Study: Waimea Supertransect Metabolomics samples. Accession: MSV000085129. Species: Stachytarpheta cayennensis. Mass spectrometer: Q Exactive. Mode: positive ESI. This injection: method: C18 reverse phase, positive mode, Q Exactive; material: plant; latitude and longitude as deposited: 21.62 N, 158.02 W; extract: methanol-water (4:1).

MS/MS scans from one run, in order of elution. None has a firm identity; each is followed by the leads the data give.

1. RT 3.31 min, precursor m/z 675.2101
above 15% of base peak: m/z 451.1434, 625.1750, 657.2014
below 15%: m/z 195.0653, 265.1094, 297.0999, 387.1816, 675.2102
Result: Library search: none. Ranked ion formulas (unconfirmed): C30H37F2O15+ (100% of fragment height). The first would be C30H36F2O15 as [M+H]+. If C30H37F2O15+: assigned ions: 657.2014 C30H35F2O14+, 625.1750 C29H31F2O13+, 451.1434 C19H25F2O10+, 265.1094 C11H18FO6+. Neutral losses: H2O to 657.2014.

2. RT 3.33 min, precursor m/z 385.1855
above 15% of base peak: m/z 97.0289 [C5H5O2+], 123.0806 [C8H11O+], 149.0961 [C10H13O+], 151.0754 [C9H11O2+], 189.1274 [C13H17O+], 207.1380 [C13H19O2+]
below 15%: m/z 161.1324 [C12H17+], 165.1274 [C11H17O+], 171.1167 [C13H15+], 225.1485 [C13H21O3+]
Result: Likely formula C19H28O8 ([M+H]+, ion C19H29O8+).

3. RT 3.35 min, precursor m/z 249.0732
above 15% of base peak: m/z 199.0366, 231.0628 [C11H12NaO4+], 249.0732 [C11H14NaO5+ (precursor)]
below 15%: m/z 203.0679 [C10H12NaO3+], 213.0522
Result: [M+Na]+ of C11H14O5; best candidate, uncertain: Genipin, COC(=O)C1=COC(O)C2C(CO)=CCC12. Likely class: Prenol lipids.
Candidates for C11H14O5 [M+Na]+, with the chance of each: 0.58 Genipin, COC(=O)C1=COC(O)C2C(CO)=CCC12; 0.07 COC(=O)C1=C2CCC(C)=C2C(O)OC1O; 0.35 something else

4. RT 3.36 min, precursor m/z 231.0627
above 15% of base peak: m/z 199.0366 [C10H8NaO3+], 203.0682 [C10H12NaO3+], 213.0525 [C11H10NaO3+], 213.1273, 231.0628 [C11H12NaO4+ (precursor)]
below 15%: m/z 131.0856, 135.1166, 170.1083, 185.1322, 198.1048
Result: Likely formula C11H12O4 ([M+Na]+, ion C11H12NaO4+). This scan alone may not settle the call.

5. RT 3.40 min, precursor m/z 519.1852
above 15% of base peak: m/z 173.1325 [C13H17+], 174.1358, 175.1481 [C13H19+], 176.1515, 177.1638 [C13H21+], 178.1672, 433.1832 [C21H30NaO8+], 475.1934 [C23H32NaO9+], 519.1855 [C24H32NaO11+ (precursor)]
below 15%: m/z 119.0858 [C9H11+]
Result: Likely formula C24H32O11 ([M+Na]+, ion C24H32NaO11+). This scan alone may not settle the call.

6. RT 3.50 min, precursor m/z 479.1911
above 15% of base peak: m/z 173.0961 [C12H13O+], 213.1276 [C15H17O+], 215.1431 [C15H19O+], 231.1381 [C15H19O2+], 251.0889, 479.1940 [C24H31O10+ (precursor)]
below 15%: m/z 197.1327 [C15H17+], 203.1432 [C14H19O+], 229.1219 [C15H17O2+], 233.1537 [C15H21O2+]
Result: Best ion formula, uncertain: C24H31O10+. This scan alone may not settle the call.

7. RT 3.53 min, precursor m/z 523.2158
above 15% of base peak: m/z 289.0529 [C9H14NaO9+], 479.2256 [C23H36NaO9+], 523.2164 [C24H36NaO11+ (precursor)]
below 15%: m/z 181.0495 [C9H9O4+], 182.0530, 245.0631 [C8H14NaO7+], 287.0374 [C9H12NaO9+], 437.2163 [C21H34NaO8+], 461.2137, 505.2041 [C24H34NaO10+]
Result: Likely formula C24H36O11 ([M+Na]+, ion C24H36NaO11+).

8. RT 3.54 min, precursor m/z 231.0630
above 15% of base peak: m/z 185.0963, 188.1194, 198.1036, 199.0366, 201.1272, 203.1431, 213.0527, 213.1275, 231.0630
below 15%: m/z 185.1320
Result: Likely formula C11H12O4 ([M+Na]+, ion C11H12NaO4+).
